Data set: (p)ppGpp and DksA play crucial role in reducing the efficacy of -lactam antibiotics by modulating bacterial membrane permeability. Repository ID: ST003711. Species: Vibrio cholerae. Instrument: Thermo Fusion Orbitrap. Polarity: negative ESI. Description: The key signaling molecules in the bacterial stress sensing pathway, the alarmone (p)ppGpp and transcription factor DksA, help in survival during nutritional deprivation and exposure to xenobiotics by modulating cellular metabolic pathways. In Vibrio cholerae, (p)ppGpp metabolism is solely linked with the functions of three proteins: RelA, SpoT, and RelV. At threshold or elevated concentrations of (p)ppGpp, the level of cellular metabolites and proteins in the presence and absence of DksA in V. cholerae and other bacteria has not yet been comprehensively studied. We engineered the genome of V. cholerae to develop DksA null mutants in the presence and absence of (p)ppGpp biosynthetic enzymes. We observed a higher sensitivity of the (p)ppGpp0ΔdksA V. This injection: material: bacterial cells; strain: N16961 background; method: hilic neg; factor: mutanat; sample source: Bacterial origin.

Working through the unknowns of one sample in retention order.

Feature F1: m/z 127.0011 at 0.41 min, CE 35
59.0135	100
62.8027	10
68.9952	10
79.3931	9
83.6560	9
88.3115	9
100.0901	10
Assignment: Tentative composition C3H2F3O2-. Much of the strong signal is not assigned to this ion.

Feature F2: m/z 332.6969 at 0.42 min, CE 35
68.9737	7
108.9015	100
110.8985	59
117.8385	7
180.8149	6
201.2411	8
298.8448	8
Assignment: Reads as inorganic or metal-containing ion. Estimated probability 0.65.

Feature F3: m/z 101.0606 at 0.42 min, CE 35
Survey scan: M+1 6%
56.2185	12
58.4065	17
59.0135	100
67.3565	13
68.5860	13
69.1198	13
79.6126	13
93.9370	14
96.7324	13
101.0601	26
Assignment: The ion is C5H9O2-. This scan alone may not settle the call.
